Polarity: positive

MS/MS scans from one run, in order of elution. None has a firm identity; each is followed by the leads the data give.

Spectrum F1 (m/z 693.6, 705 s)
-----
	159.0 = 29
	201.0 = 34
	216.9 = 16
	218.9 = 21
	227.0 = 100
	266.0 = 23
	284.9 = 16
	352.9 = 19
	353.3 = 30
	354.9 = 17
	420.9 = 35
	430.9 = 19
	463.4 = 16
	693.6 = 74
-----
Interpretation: Reads as inorganic or metal-containing ion. (p = 0.65)

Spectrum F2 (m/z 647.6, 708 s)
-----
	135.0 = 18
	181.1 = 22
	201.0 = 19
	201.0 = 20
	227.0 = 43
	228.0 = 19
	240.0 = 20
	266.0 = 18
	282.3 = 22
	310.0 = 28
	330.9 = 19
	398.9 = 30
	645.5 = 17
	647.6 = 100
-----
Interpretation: Reads as inorganic or metal-containing ion. (p = 0.65)

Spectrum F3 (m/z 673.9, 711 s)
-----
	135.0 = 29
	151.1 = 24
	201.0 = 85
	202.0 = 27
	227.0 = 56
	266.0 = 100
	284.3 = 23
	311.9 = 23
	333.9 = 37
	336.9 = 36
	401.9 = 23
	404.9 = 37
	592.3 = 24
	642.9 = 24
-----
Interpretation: Reads as inorganic or metal-containing ion. (p = 0.65)

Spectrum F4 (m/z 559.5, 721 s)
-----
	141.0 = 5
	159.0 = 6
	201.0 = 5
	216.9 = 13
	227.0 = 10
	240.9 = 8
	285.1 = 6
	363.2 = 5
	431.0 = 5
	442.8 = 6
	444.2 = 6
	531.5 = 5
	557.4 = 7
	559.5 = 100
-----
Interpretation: Reads as inorganic or metal-containing ion. (p = 0.65)

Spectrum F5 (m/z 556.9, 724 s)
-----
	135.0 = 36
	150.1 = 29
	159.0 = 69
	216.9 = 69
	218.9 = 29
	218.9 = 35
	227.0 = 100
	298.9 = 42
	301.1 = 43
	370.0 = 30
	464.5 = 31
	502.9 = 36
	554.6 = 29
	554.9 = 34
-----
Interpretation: Reads as inorganic or metal-containing ion. (p = 0.65)

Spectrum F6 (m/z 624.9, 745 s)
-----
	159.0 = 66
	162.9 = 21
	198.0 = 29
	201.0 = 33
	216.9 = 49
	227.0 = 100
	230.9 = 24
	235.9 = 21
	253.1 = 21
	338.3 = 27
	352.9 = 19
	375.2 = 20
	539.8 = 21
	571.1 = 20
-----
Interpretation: Reads as inorganic or metal-containing ion. (p = 0.65)

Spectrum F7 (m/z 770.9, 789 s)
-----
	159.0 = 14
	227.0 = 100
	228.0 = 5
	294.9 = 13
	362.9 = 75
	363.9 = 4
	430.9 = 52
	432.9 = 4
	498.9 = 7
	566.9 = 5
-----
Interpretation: Likely salt cluster ion: C11H7O18F6Na10+. (p = 0.90)

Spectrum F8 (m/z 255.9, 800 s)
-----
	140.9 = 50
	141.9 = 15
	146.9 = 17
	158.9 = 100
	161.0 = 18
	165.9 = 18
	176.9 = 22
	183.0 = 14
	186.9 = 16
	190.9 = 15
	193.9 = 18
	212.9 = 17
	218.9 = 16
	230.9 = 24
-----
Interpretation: Reads as inorganic or metal-containing ion. (p = 0.65)

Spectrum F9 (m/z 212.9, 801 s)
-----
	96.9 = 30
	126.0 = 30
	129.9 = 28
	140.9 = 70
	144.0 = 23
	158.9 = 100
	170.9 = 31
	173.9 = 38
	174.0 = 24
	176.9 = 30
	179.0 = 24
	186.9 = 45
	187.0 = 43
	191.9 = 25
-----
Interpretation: Reads as inorganic or metal-containing ion. (p = 0.65)

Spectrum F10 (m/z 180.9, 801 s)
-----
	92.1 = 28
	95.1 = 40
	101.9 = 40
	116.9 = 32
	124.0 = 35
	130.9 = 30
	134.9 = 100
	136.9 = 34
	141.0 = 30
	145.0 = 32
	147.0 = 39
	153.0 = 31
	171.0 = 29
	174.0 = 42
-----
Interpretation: Reads as inorganic or metal-containing ion. (p = 0.65)

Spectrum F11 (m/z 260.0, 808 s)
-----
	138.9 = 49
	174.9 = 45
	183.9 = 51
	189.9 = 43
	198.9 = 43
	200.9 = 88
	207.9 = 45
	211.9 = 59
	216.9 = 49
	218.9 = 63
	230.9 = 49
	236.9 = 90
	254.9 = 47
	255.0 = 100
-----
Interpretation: Reads as inorganic or metal-containing ion. (p = 0.65)

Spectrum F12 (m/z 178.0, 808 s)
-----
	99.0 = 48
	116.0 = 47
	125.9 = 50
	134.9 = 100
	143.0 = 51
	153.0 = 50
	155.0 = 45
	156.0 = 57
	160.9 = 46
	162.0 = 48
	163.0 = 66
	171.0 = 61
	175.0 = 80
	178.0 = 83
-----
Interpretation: Reads as inorganic or metal-containing ion. (p = 0.65)

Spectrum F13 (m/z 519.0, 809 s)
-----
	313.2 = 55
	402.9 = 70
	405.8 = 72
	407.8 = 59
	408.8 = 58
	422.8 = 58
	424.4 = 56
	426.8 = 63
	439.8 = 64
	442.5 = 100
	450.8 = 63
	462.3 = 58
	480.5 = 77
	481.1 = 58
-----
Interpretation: Reads as inorganic or metal-containing ion. (p = 0.65)

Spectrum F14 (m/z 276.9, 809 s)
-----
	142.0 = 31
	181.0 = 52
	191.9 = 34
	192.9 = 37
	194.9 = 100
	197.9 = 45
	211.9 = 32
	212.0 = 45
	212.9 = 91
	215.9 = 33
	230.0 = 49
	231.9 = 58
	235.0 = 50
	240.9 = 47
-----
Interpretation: Reads as inorganic or metal-containing ion. (p = 0.65)

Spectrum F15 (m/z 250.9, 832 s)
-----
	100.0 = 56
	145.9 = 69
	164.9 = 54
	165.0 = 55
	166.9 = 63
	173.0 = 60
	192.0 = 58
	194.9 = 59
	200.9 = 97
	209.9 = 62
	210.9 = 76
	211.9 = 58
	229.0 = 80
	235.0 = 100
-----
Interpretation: Reads as inorganic or metal-containing ion. (p = 0.65)

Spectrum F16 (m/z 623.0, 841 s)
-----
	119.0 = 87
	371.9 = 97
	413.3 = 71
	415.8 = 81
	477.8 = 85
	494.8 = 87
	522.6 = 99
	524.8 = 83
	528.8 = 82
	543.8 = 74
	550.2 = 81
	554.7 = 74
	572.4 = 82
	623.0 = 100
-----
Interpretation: Reads as inorganic or metal-containing ion. (p = 0.65)
